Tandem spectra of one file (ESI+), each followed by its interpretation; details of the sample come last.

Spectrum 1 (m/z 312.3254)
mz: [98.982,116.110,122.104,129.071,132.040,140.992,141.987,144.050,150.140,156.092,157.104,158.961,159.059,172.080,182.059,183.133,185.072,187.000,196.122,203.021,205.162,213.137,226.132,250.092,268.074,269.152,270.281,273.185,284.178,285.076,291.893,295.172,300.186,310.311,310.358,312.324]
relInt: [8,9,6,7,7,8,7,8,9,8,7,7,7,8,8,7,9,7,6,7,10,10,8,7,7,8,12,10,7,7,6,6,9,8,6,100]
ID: Ion formula probably C20H42NO+. A better scan would help confirm this. tR 13.6 min.

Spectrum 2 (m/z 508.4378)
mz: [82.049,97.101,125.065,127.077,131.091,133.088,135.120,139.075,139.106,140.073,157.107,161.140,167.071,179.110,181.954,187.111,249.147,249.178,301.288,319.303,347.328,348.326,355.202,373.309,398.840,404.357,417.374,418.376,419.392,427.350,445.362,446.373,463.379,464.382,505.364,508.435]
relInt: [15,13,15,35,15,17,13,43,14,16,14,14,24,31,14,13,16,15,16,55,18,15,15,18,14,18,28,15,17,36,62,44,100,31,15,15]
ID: Mass differences fit C2H7N to 463.379, C3H9NO2 to 417.374. Small ions: 161.140 C6H17N4O+, 127.077 C7H11O2+, 97.101 C7H13+. No formula scored well. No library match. tR 13.7 min.

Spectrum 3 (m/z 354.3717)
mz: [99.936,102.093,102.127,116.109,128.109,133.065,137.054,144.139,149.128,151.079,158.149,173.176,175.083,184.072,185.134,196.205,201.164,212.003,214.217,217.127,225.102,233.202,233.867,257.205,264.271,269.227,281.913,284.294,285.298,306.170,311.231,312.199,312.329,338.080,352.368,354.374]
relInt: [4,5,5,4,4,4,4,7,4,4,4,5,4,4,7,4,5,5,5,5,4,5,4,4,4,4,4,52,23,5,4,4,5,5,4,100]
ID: Likely formula C23H47NO ([M+H]+, ion C23H48NO+). Class: Fatty Acyls. tR 13.9 min.
Annotated peaks: 102.093 C5H12NO+; 102.127 C6H16N+; 116.109 C6H14NO+; 144.139 C8H18NO+; 196.205 C13H26N+ (C10H22O lost); 214.217 C13H28NO+ (C10H20 lost); 284.294 C18H38NO+ (C5H10 lost); 312.329 C20H42NO+ (C3H6 lost)
Candidates for C23H47NO [M+H]+, with the chance of each: amylamine-C18:0, CCCCCCCCCCCCCCCCCC(=O)NCCCCC: 0.08; N-(3-methylbutyl)octadecanamide, CCCCCCCCCCCCCCCCCC(=O)NCCC(C)C: 0.06; not listed: 0.86

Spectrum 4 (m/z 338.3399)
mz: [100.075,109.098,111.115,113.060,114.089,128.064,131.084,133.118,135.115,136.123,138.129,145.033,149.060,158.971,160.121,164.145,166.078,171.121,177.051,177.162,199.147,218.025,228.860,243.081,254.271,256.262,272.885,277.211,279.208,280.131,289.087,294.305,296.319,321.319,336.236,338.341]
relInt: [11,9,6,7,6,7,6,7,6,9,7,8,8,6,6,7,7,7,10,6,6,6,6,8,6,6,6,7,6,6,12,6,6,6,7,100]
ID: Ion formula probably C22H44NO+. A better scan would help confirm this. tR 14.0 min.

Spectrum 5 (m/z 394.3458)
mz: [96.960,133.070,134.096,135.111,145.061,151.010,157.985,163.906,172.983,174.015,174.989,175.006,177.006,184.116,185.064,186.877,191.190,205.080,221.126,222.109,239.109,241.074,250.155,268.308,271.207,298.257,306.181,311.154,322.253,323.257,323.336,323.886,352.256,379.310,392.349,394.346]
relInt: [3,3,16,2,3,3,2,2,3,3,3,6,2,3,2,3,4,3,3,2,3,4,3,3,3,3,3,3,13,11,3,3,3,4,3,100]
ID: The ion is C28H44N+. A better scan would help confirm this. tR 14.1 min.

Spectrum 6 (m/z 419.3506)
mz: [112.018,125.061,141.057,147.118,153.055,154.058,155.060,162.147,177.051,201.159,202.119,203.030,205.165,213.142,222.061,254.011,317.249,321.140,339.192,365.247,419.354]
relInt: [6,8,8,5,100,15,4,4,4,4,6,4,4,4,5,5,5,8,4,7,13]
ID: Ion formula probably C27H47O3+. tR 14.3 min.
Annotated peaks: 125.061 C7H9O2+; 147.118 C11H15+; 153.055 C8H9O3+; 317.249 C21H33O2+ (C6H14O lost); 419.354 precursor

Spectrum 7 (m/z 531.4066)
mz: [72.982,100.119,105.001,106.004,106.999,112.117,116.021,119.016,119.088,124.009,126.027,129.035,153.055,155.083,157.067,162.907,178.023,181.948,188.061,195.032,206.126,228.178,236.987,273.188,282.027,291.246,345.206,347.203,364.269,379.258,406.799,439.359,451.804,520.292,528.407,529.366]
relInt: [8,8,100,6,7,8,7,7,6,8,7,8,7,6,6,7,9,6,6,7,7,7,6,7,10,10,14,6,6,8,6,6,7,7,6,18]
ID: Tentatively Didodecyl 3,3'-sulphinylbispropionate, CCCCCCCCCCCCOC(=O)CC[S+]([O-])CCC(=O)OCCCCCCCCCCCC or a related isomer (C30H58O5S, [M+H]+). tR 14.4 min.
Annotated peaks: 105.001 C3H5O2S+; 106.999 C2H3O5+; 119.016 C4H7O2S+; 119.088 C6H15S+; 153.055 C8H9O3+; 157.067 C8H13OS+; 195.032 C6H11O5S+; 273.188 C15H29O2S+; 345.206 C18H33O4S+ (C12H26O lost); 439.359 C27H51O2S+ (C3H8O3 lost)
Candidates for C30H58O5S [M+H]+, with the chance of each: Didodecyl 3,3'-sulphinylbispropionate, CCCCCCCCCCCCOC(=O)CC[S+]([O-])CCC(=O)OCCCCCCCCCCCC: 0.68; not listed: 0.32

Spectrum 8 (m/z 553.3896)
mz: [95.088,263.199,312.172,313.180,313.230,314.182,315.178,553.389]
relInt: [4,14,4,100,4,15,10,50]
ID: Ion formula probably C30H58NaO5S+. tR 14.4 min.
Candidates for C30H58O5S [M+Na]+, with the chance of each: Didodecyl 3,3'-sulphinylbispropionate, CCCCCCCCCCCCOC(=O)CC[S+]([O-])CCC(=O)OCCCCCCCCCCCC: 0.35; not listed: 0.65

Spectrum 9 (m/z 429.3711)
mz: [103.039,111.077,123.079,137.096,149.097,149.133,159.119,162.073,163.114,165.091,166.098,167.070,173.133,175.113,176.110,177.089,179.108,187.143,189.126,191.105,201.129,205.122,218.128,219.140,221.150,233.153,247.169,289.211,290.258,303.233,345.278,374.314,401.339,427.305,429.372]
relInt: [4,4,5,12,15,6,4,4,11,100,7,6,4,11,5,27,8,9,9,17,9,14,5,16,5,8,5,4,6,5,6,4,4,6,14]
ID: The ion is C29H49O2+. A better scan would help confirm this. tR 14.4 min.
Annotated peaks: 123.079 C8H11O+; 137.096 C9H13O+; 149.097 C10H13O+; 149.133 C11H17+; 165.091 C10H13O2+; 173.133 C13H17+; 175.113 C12H15O+; 177.089 C11H13O2+; 179.108 C11H15O2+; 189.126 C13H17O+; 191.105 C12H15O2+; 201.129 C14H17O+; 205.122 C13H17O2+; 219.140 C14H19O2+; 233.153 C15H21O2+ (C14H28 lost); 247.169 C16H23O2+ (C13H26 lost); 303.233 C20H31O2+ (C9H18 lost); 345.278 C23H37O2+ (C6H12 lost); 401.339 C27H45O2+ (C2H4 lost); 429.372 precursor
Candidates for C29H48O2 [M+H]+, with the chance of each: C=C(C)CCCC(C)CCCC(C)CCCC1(C)CCc2c(C)c(O)c(C)c(C)c2O1: 0.30; C=C(C)C(CCC(C)CCCC(C)C)CCC1(C)CCc2c(C)c(O)c(C)c(C)c2O1: 0.03; not listed: 0.67

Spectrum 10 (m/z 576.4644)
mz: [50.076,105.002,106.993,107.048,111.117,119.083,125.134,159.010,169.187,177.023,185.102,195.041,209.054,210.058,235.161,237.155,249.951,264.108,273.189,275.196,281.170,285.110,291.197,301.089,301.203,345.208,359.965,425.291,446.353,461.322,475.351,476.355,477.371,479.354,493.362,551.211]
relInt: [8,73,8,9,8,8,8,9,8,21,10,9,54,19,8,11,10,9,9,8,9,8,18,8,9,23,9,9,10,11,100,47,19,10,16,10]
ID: The ion is C32H66NO5S+. A better scan would help confirm this. tR 14.4 min.

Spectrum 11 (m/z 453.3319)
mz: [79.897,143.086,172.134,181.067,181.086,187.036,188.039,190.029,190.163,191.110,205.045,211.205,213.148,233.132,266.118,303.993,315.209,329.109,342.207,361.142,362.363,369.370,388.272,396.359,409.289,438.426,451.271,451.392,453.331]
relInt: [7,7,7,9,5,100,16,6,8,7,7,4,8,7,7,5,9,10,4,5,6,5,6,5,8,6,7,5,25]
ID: Ion formula probably C30H45O3+. A better scan would help confirm this. Much of the strong signal is not assigned to this ion. tR 14.4 min.

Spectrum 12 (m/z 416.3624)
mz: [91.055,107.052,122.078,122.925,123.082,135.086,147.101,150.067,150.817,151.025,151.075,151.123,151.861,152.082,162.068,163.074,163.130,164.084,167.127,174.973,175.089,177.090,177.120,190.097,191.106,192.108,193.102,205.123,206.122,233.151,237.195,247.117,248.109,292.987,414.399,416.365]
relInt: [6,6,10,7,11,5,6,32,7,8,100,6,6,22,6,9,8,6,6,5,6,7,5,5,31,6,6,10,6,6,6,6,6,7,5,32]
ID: Small ions: 123.082 C8H11O+. Formula candidates: C26H46N3O+ 0.22. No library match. tR 14.6 min.

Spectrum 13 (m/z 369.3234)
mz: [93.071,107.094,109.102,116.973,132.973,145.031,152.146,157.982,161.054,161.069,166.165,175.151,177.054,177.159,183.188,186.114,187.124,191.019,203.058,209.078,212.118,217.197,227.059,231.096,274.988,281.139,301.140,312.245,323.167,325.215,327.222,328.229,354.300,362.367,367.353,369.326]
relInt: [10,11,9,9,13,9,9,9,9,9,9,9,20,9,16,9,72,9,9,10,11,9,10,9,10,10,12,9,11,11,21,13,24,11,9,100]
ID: Ion formula probably C25H41N2+. A better scan would help confirm this. tR 14.6 min.

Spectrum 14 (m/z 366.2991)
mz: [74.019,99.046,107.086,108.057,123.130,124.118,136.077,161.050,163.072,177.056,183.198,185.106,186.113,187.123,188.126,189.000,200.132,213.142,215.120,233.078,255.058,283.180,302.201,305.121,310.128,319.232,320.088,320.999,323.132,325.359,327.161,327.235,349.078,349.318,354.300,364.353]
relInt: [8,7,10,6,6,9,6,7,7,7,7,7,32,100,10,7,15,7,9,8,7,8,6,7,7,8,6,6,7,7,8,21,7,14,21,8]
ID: Ion formula probably C22H40NO3+. Much of the strong signal is not assigned to this ion. tR 14.7 min.

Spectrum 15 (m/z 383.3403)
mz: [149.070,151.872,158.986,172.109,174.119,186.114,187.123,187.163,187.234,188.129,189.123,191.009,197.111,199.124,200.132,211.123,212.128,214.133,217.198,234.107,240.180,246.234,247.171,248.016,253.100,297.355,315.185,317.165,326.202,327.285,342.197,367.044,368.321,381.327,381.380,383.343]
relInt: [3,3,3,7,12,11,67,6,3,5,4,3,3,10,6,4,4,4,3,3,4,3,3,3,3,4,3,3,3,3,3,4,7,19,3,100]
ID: Ion formula probably C26H43N2+. A better scan would help confirm this. tR 15.1 min.
Annotated peaks: 187.123 C12H15N2+ (C14H28 lost); 199.124 C13H15N2+ (C13H28 lost); 383.343 precursor

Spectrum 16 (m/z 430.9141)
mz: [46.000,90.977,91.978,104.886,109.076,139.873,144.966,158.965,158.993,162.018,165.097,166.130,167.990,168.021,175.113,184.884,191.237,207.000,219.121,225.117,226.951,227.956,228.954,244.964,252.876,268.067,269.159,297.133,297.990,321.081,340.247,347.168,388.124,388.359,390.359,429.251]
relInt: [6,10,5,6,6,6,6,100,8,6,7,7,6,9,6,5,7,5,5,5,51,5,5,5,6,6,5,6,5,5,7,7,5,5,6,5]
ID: Likely inorganic or metal-containing ion. A better scan would help confirm this. tR 16.2 min.

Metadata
Organism or sample type: Homo sapiens
Mass spectrometer: maXis
Study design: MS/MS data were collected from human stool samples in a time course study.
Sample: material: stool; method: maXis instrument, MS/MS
Title: Human Stool Study from Human Stool
Accession: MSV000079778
